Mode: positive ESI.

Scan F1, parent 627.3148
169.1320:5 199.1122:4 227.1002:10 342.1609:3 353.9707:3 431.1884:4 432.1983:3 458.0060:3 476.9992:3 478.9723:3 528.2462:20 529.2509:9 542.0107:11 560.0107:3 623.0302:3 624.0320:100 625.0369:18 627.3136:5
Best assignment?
Fragment formulas: 528.2462 C26H34N5O7+, 227.1002 C5H15N4O6+, 199.1122 C14H15O+. Ion C31H43N6O8+, likely [M+H]+ of C31H42N6O8; structure open. Much of the strong signal is not assigned to this ion. Retention time: 227 s.

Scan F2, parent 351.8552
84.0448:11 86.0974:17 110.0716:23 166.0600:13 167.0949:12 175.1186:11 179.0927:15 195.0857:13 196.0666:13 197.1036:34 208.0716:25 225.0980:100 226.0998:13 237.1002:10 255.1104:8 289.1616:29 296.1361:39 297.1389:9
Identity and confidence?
Fragments with one fitting formula: 110.0716 C5H8N3+, 86.0974 C5H12N+, 84.0448 C4H6NO+. Possible markers: 110.0716 (histidine immonium). No confident formula. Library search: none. Retention time: 184 s.

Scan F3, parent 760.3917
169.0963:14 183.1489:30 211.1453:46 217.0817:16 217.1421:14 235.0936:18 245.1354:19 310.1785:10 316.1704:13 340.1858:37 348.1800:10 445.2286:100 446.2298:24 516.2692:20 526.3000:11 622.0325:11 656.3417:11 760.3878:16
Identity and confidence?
Ion C33H58N7O11S+, likely [M+H]+ of C33H57N7O11S; structure open. Class: Polypeptides. Estimated probability 0.73. Retention time: 235 s.

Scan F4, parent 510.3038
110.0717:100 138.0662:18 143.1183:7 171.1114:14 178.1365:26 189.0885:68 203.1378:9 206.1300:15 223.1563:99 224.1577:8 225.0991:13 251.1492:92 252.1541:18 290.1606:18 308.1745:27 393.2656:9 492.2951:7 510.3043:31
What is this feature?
Fragments: 290.1606 C13H24NO6+, 251.1492 C11H23O6+, 223.1563 C11H19N4O+, 110.0717 C5H8N3+. [M+H]+ of C23H39N7O6; a weak lead is CC(C)CC(NC(=O)CNC(=O)C(CC(C)C)NC(=O)C(N)Cc1cnc[nH]1)C(=O)NC(C)C(=O)O or something close to it. Class: Polypeptides. Estimated probability 0.52. Retention time: 198 s.
Possible structures for C23H39N7O6 [M+H]+ (probability): CC(C)CC(NC(=O)CNC(=O)C(CC(C)C)NC(=O)C(N)Cc1cnc[nH]1)C(=O)NC(C)C(=O)O 0.32 | CCC(C)C(NC(=O)C(N)Cc1cnc[nH]1)C(=O)NCC(=O)NC(CC(C)C)C(=O)NC(C)C(=O)O (in silico) 0.03 | none of these 0.65

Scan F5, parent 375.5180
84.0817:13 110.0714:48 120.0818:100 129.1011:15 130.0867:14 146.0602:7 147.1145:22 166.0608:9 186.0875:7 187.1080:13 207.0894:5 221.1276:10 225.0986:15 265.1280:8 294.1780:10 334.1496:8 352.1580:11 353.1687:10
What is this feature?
Fragments with one fitting formula: 130.0867 C6H12NO2+, 120.0818 C8H10N+, 110.0714 C5H8N3+, 84.0817 C5H10N+. Possible markers: 120.0818 (phenylalanine immonium), 110.0714 (histidine immonium). No confident formula. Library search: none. Retention time: 211 s.

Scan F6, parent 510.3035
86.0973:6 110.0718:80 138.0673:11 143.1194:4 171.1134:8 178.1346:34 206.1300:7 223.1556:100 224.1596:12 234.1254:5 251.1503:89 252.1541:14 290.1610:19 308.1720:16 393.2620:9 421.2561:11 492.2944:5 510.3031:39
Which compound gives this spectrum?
Assigned ions: 308.1720 C14H22N5O3+, 178.1346 C10H16N3+, 110.0718 C5H8N3+. [M+H]+ of C23H39N7O6; a weak lead is CC(C)CC(NC(=O)CNC(=O)C(CC(C)C)NC(=O)C(N)Cc1cnc[nH]1)C(=O)NC(C)C(=O)O or something close to it. Class: Polypeptides. Estimated probability 0.52. Retention time: 193 s.
Possible structures for C23H39N7O6 [M+H]+ (probability): CC(C)CC(NC(=O)CNC(=O)C(CC(C)C)NC(=O)C(N)Cc1cnc[nH]1)C(=O)NC(C)C(=O)O 0.32 | CCC(C)C(NC(=O)C(N)Cc1cnc[nH]1)C(=O)NCC(=O)NC(CC(C)C)C(=O)NC(C)C(=O)O (in silico) 0.03 | none of these 0.65

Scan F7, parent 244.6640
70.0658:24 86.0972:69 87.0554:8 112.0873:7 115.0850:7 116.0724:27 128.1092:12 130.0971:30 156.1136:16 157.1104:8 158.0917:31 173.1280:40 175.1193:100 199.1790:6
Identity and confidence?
No confident formula. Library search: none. Retention time: 169 s.

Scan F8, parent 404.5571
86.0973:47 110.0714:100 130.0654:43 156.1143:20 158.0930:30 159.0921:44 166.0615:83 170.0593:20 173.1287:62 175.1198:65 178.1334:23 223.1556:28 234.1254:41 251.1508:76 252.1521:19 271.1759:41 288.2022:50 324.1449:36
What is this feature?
Fragments with one fitting formula: 159.0921 C10H11N2+, 158.0930 C6H12N3O2+, 130.0654 C9H8N+, 110.0714 C5H8N3+, 86.0973 C5H12N+. Possible markers: 159.0921 (tryptophan immonium), 130.0654 (indole methylene), 110.0714 (histidine immonium). No confident formula. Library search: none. Retention time: 236 s.

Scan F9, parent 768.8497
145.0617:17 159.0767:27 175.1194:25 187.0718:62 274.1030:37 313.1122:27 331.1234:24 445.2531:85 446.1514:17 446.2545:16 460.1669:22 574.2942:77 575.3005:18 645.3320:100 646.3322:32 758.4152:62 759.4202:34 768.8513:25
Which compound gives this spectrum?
Fragments with one fitting formula: 159.0767 C6H11N2O3+, 145.0617 C5H9N2O3+. No confident formula. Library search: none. Retention time: 222 s.

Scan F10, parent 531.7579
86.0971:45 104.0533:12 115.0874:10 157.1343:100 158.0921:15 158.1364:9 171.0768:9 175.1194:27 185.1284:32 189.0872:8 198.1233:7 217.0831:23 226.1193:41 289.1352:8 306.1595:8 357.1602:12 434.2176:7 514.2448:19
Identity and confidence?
Fragments with one fitting formula: 171.0768 C7H11N2O3+, 157.1343 C8H17N2O+, 115.0874 C5H11N2O+, 86.0971 C5H12N+. Possible markers: 86.0971 (leucine or isoleucine immonium). No confident formula. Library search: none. Retention time: 220 s.

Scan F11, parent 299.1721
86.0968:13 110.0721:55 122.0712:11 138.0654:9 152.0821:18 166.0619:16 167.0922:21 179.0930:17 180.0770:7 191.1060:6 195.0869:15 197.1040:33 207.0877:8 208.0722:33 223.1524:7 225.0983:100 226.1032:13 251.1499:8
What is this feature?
Assigned ions: 225.0983 C9H13N4O3+, 110.0721 C5H8N3+. Tentative composition C13H23N4O4+. Estimated probability 0.75. Retention time: 197 s.

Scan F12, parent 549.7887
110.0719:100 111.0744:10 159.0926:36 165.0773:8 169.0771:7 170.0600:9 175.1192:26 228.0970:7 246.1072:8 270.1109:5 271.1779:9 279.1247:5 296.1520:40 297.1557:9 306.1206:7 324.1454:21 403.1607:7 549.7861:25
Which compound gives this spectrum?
Fragments with one fitting formula: 169.0771 C11H9N2+, 159.0926 C10H11N2+, 110.0719 C5H8N3+. Possible markers: 159.0926 (tryptophan immonium), 110.0719 (histidine immonium). No confident formula. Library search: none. Retention time: 222 s.

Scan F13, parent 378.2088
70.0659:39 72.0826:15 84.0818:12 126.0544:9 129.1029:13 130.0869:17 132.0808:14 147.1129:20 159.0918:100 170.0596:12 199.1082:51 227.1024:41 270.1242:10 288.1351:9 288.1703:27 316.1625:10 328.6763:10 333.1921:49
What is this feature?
Fragments with one fitting formula: 159.0918 C10H11N2+, 147.1129 C6H15N2O2+, 132.0808 C9H10N+, 130.0869 C6H12NO2+, 129.1029 C6H13N2O+, 70.0659 C4H8N+. Possible markers: 159.0918 (tryptophan immonium), 70.0659 (proline immonium). No confident formula. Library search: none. Retention time: 197 s.

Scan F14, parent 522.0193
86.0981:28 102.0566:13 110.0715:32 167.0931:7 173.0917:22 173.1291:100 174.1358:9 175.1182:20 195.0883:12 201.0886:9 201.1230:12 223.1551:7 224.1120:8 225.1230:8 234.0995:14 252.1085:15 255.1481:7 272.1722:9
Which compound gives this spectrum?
Fragments with one fitting formula: 173.1291 C8H17N2O2+, 167.0931 C7H11N4O+, 110.0715 C5H8N3+. Possible markers: 110.0715 (histidine immonium). No confident formula. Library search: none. Retention time: 243 s.

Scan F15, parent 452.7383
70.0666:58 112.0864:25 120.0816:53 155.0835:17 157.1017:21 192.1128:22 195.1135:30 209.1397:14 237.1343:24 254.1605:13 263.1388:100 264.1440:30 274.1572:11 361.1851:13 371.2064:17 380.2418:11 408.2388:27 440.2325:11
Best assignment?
Fragments with one fitting formula: 157.1017 C12H13+, 120.0816 C8H10N+. Possible markers: 120.0816 (phenylalanine immonium). No confident formula. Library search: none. Retention time: 241 s.

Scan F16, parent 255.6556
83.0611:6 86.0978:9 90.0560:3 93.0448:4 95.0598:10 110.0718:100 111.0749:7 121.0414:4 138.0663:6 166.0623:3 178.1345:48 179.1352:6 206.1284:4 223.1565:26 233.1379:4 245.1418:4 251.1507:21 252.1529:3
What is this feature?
No confident formula. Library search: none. Retention time: 196 s.

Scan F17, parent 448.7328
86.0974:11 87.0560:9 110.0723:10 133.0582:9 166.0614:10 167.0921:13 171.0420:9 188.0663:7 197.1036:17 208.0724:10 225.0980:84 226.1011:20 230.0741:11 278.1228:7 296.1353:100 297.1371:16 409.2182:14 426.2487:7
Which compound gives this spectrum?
Fragments with one fitting formula: 167.0921 C6H15O5+, 87.0560 C3H7N2O+, 86.0974 C5H12N+. No confident formula. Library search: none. Retention time: 184 s.

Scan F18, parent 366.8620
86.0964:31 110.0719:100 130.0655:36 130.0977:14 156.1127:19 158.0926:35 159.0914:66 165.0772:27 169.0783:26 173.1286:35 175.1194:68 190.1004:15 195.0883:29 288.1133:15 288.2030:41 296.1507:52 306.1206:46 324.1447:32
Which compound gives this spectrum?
Fragments with one fitting formula: 158.0926 C6H12N3O2+, 130.0977 C5H12N3O+, 130.0655 C9H8N+, 110.0719 C5H8N3+, 86.0964 C5H12N+. Possible markers: 130.0655 (indole methylene), 110.0719 (histidine immonium), 86.0964 (leucine or isoleucine immonium). No confident formula. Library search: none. Retention time: 222 s.

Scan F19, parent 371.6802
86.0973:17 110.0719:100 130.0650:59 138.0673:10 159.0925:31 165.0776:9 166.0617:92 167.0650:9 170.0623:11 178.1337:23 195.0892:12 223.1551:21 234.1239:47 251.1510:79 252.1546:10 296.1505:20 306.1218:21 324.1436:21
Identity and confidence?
Fragments with one fitting formula: 159.0925 C10H11N2+, 130.0650 C9H8N+, 110.0719 C5H8N3+, 86.0973 C5H12N+. Possible markers: 159.0925 (tryptophan immonium), 130.0650 (indole methylene), 110.0719 (histidine immonium). No confident formula. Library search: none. Retention time: 204 s.

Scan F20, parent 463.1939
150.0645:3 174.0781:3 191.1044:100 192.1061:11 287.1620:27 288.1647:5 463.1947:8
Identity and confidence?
Losses from the precursor: C6H8O6 to 287.1620. [M+H]+ of C20H26N6O7; a weak lead is abacavir 5'-glucuronide, Nc1nc(NC2CC2)c2ncn(C3C=CC(COC4OC(C(=O)O)C(O)C(O)C4O)C3)c2n1 or something close to it. Class: Purine nucleosides. Estimated probability 0.70. Retention time: 177 s.
Possible structures for C20H26N6O7 [M+H]+ (probability): abacavir 5'-glucuronide, Nc1nc(NC2CC2)c2ncn(C3C=CC(COC4OC(C(=O)O)C(O)C(O)C4O)C3)c2n1 0.70 | O=C(O)C1OC(Nc2nc(NC3CC3)c3ncn(C4C=CC(CO)C4)c3n2)C(O)C(O)C1O 0.03 | none of these 0.27

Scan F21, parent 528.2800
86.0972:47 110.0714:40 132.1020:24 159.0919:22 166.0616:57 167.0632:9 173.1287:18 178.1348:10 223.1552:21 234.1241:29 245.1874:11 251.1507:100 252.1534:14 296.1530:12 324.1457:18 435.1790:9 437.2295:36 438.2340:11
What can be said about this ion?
Fragments with one fitting formula: 159.0919 C10H11N2+, 110.0714 C5H8N3+, 86.0972 C5H12N+. Possible markers: 159.0919 (tryptophan immonium), 110.0714 (histidine immonium), 86.0972 (leucine or isoleucine immonium). No confident formula. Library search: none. Retention time: 256 s.

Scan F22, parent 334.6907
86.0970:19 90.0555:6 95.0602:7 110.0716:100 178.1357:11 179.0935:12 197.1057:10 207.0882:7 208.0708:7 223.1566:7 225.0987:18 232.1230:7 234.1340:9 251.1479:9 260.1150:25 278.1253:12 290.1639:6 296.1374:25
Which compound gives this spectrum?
Fragments with one fitting formula: 110.0716 C5H8N3+, 95.0602 C5H7N2+, 90.0555 C3H8NO2+, 86.0970 C5H12N+. Possible markers: 110.0716 (histidine immonium), 86.0970 (leucine or isoleucine immonium). No confident formula. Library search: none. Retention time: 199 s.

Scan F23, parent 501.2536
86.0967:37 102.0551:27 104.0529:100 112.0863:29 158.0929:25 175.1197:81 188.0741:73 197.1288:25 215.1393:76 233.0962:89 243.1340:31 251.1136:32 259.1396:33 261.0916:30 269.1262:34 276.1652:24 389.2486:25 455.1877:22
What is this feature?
Fragments with one fitting formula: 158.0929 C6H12N3O2+, 102.0551 C4H8NO2+, 86.0967 C5H12N+. Possible markers: 86.0967 (leucine or isoleucine immonium). Formula candidates: C26H37N4O4S+ (88% of fragment height). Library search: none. Retention time: 205 s.

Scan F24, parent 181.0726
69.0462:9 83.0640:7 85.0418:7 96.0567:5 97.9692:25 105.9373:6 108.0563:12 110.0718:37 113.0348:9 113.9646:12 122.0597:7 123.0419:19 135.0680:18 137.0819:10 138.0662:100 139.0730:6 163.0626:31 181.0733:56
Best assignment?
Losses from the precursor: H2O to 163.0626, HNCO to 138.0662, CH2O2 to 135.0680. Assigned ions: 163.0626 C7H7N4O+, 138.0662 C6H8N3O+, 110.0718 C5H8N3+, 108.0563 C5H6N3+. [M+H]+ of C7H8N4O2, probably Theobromine, Cn1cnc2c1c(=O)[nH]c(=O)n2C. Class: Imidazopyrimidines. Estimated probability 0.88. Retention time: 45 s.
Possible structures for C7H8N4O2 [M+H]+ (probability): Theobromine, Cn1cnc2c1c(=O)[nH]c(=O)n2C 0.88 | none of these 0.12

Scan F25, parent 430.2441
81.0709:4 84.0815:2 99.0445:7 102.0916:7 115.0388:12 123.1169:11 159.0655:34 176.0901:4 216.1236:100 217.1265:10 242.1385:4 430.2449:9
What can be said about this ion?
Peaks explained: 216.1236 C10H18NO4+, 159.0655 C7H11O4+, 115.0388 C5H7O3+. [M+H]+ of C21H35NO8, probably COC(=O)CCC(=O)OCCN1C(C)(C)CC(OC(=O)CCC(=O)OC)CC1(C)C. Class: Carboxylic acids and derivatives. Estimated probability 0.78. Retention time: 238 s.
Possible structures for C21H35NO8 [M+H]+ (probability): COC(=O)CCC(=O)OCCN1C(C)(C)CC(OC(=O)CCC(=O)OC)CC1(C)C 0.78 | none of these 0.22

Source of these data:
Species: Homo sapiens
MS platform: maXis
Mdd onset: Before HIV
Material: blood plasma
Clinical group: HIV+, Lifetime MDD
Data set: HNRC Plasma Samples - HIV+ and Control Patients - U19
